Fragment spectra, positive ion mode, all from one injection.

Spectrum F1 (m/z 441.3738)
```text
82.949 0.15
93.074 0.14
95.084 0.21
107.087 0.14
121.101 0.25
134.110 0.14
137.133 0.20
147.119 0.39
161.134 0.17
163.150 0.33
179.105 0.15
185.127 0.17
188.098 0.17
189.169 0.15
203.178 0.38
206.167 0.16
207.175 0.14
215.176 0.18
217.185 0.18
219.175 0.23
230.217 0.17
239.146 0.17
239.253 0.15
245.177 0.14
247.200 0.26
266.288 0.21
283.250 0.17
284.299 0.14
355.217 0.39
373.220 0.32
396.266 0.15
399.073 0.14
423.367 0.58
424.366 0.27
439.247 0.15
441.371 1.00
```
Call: Ion formula C30H49O2+; adduct and structure open. A better scan would help confirm this. Much of the strong signal is not assigned to this ion. Retention 389 s.

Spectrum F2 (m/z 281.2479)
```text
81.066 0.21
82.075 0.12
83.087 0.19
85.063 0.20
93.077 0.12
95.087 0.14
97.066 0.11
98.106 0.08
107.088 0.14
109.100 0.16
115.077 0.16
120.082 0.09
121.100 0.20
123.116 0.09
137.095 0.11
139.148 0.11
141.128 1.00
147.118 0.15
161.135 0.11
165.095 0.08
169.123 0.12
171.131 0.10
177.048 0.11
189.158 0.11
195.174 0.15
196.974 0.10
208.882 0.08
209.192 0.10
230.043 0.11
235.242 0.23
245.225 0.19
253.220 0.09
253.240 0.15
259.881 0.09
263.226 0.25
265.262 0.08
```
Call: Ion formula C18H33O2+; adduct and structure open. Retention 389 s.

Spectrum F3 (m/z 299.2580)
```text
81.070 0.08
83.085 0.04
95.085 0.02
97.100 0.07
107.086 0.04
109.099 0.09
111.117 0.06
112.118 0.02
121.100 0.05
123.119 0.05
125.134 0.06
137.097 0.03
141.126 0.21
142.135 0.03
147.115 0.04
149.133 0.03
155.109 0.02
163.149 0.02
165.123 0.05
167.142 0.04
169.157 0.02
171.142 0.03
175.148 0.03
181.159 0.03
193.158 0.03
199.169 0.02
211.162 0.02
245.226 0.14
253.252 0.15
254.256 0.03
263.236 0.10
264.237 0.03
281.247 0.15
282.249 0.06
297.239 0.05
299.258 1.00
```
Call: Likely formula C18H34O3 ([M+H]+, ion C18H35O3+). Confidence 0.85. Retention 389 s.
Ranked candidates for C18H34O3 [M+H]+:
  30% FA 18:1+1O, CCCCCCCCC1OC1CCCCCCCC(=O)O
  9% 10-Oxooctadecanoic acid, CCCCCCCCC(=O)CCCCCCCCC(=O)O
  61% not listed
Peak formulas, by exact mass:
  81.070 C6H9+
  83.085 C6H11+
  95.085 C7H11+
  107.086 C8H11+
  111.117 C8H15+
  121.100 C9H13+
  137.097 C9H13O+
  149.133 C11H17+
  163.149 C12H19+
  167.142 C11H19O+
  181.159 C12H21O+
  199.169 C12H23O2+
  245.226 C18H29+ (loss of 3 H2O)
  253.252 C17H33O+ (loss of CH2O2)
  263.236 C18H31O+ (loss of 2 H2O)
  281.247 C18H33O2+ (loss of H2O)
  299.258 C18H35O3+ precursor

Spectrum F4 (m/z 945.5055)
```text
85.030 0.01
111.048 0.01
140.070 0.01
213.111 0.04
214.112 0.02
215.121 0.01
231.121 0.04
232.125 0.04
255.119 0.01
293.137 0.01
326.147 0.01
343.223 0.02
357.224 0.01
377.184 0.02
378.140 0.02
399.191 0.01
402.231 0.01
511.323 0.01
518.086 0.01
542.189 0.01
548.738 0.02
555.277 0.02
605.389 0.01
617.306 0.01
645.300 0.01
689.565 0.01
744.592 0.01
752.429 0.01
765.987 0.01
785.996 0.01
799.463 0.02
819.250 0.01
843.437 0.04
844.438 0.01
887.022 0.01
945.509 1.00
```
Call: Ion formula probably C45H78NaO19+. This ion alone may not settle the call. Confidence 0.77. Retention 390 s.
Peak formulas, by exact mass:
  343.223 C20H32NaO3+
  617.306 C26H49O16+
  645.300 C27H49O17+
  945.509 C45H78NaO19+ precursor

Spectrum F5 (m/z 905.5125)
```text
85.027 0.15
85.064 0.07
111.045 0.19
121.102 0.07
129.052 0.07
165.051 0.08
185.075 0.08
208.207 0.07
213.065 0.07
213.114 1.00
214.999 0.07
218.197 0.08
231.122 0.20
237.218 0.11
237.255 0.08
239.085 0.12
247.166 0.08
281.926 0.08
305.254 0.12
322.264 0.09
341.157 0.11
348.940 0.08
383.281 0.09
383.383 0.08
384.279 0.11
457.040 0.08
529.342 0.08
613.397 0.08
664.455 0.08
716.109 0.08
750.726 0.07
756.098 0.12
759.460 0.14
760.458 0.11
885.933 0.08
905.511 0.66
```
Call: Ion formula probably C45H77O18+. Confidence 0.81. Retention 390 s.
Ranked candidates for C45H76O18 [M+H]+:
  5% CC(CO)CCC1(O)OC2CC3C4CCC5CC(OC6OC(CO)C(O)C(O)C6OC6OC(CO)C(O)C(O)C6OC6OC(C)C(O)C(O)C6O)CCC5(C)C4CCC3(C)C2C1C
  4% CC(CCC1(O)OC2CC3C4CCC5CC(OC6OC(CO)C(O)C(OC7OC(C)C(O)C(O)C7O)C6O)CCC5(C)C4CCC3(C)C2C1C)COC1OC(CO)C(O)C(O)C1O
  3% CC(CCC1(O)OC2CC3C4CCC5CC(OC6OC(CO)C(O)C(O)C6OC6OC(C)C(O)C(O)C6O)CCC5(C)C4CCC3(C)C2C1C)COC1OC(CO)C(O)C(O)C1O
  3% CC(CCC1OC2CC3C4CCC5CC(OC6OC(CO)C(O)C(O)C6OC6OC(CO)C(O)C(O)C6O)CCC5(C)C4CCC3(C)C2C1C)COC1C(CO)OC(O)C(O)C1O
  3% Torvoside A, CC(CCC1(O)OC2CC3C4CC(OC5OC(C)C(O)C(OC6OC(C)C(O)C(O)C6O)C5O)C5CC(O)CCC5(C)C4CCC3(C)C2C1C)COC1OC(CO)C(O)C(O)C1O
  82% not listed
Peak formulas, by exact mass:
  85.064 C5H9O+
  111.045 C6H7O2+
  121.102 C9H13+
  213.114 C11H17O4+
  231.122 C11H19O5+
  239.085 C19H11+
  341.157 C17H25O7+
  383.281 C22H39O5+
  613.397 C33H57O10+
  905.511 C45H77O18+ precursor

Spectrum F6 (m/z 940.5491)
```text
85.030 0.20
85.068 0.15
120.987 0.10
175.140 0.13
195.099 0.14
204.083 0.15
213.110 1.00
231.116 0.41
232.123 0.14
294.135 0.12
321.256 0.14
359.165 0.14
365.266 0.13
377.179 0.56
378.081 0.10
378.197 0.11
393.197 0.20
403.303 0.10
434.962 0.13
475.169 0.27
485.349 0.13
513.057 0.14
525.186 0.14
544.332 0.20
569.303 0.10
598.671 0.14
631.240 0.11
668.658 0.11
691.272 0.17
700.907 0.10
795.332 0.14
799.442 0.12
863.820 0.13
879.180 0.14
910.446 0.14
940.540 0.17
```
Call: Ion formula probably C45H82NO19+. A better scan would help confirm this. Confidence 0.82. Retention 390 s.
Peak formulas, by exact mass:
  85.030 C4H5O2+
  231.116 C18H15+
  294.135 C15H20NO5+
  321.256 C24H33+
  359.165 C24H23O3+
  365.266 C22H37O4+
  377.179 C17H29O9+
  378.081 C17H16NO9+
  485.349 C27H49O7+
  525.186 C21H33O15+
  544.332 C24H50NO12+
  631.240 C25H43O18+
  940.540 C45H82NO19+ precursor

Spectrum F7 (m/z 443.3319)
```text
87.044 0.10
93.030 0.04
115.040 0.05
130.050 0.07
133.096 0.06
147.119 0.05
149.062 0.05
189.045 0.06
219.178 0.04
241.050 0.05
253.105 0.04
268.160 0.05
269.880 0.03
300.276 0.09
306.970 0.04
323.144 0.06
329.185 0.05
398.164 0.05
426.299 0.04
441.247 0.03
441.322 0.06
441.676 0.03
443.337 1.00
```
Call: Ion formula probably C23H48NaO6+. This ion alone may not settle the call. Retention 393 s.

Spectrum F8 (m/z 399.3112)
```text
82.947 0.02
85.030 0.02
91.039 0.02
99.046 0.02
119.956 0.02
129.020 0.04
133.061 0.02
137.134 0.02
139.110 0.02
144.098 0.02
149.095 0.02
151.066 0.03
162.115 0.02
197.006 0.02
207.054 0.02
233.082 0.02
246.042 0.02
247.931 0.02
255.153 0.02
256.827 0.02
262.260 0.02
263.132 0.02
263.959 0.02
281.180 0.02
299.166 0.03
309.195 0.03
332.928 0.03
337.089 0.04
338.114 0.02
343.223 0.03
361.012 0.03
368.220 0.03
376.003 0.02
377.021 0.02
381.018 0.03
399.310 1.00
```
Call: Ion formula probably C21H44NaO5+. This ion alone may not settle the call. Retention 394 s.

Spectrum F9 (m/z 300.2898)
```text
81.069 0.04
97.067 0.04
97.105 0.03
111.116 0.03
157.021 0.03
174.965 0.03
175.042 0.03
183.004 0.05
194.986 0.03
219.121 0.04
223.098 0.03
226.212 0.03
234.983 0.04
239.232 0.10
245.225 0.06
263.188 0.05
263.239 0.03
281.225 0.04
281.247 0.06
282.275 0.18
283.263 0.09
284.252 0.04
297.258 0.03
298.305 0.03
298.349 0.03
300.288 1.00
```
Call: Ion formula C18H38NO2+; adduct and structure open. Retention 396 s.

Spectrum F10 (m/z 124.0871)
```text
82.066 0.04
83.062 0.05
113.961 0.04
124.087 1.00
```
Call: Ion formula C6H10N3+; adduct and structure open. A better scan would help confirm this. Retention 397 s.

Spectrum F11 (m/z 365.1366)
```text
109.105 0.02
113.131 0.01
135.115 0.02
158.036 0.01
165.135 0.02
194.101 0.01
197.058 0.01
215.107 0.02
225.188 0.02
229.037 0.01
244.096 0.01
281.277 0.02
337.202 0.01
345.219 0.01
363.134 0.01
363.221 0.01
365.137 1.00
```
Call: Ion formula probably C20H22NaO5+. This ion alone may not settle the call. Retention 398 s.

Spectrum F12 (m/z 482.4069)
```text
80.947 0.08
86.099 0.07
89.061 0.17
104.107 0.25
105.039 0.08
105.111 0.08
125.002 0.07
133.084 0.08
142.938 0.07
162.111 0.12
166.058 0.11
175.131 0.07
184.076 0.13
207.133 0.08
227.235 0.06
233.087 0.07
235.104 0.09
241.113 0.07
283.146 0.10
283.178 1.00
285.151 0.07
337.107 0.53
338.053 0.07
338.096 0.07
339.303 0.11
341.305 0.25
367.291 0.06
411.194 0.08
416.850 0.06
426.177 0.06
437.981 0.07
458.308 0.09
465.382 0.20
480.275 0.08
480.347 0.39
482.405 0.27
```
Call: Mass differences fit NH3 to 465.382. Small ions: 104.107 C5H14NO+, 89.061 C4H9O2+. Commonly read as 104.107 (choline), 89.061 (polyethylene glycol unit), though other structures fit. No formula scored well. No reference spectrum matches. Retention 402 s.

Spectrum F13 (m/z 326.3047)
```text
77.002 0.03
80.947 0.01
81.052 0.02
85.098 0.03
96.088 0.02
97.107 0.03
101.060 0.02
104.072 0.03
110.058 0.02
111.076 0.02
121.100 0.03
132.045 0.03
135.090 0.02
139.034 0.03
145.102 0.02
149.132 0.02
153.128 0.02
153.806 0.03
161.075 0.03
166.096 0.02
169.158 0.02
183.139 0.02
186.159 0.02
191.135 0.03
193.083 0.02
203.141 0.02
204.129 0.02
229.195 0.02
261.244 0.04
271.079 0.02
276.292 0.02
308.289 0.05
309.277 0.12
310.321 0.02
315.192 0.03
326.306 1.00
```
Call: Ion formula C20H40NO2+; adduct and structure open. Retention 406 s.

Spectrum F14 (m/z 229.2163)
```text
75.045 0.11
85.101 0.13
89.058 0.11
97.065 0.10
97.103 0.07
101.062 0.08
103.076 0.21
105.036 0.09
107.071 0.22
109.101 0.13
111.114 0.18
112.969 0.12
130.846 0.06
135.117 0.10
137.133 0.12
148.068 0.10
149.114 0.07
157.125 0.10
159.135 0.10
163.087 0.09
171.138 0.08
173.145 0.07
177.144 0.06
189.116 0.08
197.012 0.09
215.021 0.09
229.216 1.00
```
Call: Ion formula probably C14H29O2+. Retention 408 s.

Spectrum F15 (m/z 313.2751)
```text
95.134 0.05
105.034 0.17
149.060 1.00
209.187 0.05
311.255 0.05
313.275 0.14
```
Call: Ion formula C19H37O3+; adduct and structure open. A better scan would help confirm this. Retention 416 s.

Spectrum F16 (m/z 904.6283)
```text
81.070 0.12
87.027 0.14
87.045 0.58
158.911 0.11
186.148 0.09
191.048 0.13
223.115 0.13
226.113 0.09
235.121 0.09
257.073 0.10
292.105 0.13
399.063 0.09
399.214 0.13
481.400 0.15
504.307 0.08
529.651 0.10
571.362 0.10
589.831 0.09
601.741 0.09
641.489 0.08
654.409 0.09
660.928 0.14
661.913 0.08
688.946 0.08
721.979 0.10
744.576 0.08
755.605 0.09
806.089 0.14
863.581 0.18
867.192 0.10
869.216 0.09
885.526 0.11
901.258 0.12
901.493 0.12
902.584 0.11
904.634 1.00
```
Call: Ion formula probably C48H91NO12P+. Retention 416 s.

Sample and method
Sample origin: Homo sapiens
MS platform: impact
Preparation in this study: Dry fecal swabs extracted with ethanol-water (9:1), internal standards sulfamethizole and sulfachloropyridazine; C18 reverse-phase UHPLC, Bruker Maxis Impact HD, ESI positive LC-MS/MS.
Sample: material: feces; method: C18 reverse phase, ESI positive, Maxis Impact HD; clinical group: healthy; time: day 24; extract: ethanol-water (9:1)
Dataset: Malawi Legume Study
Keywords: Stool, metabolomics
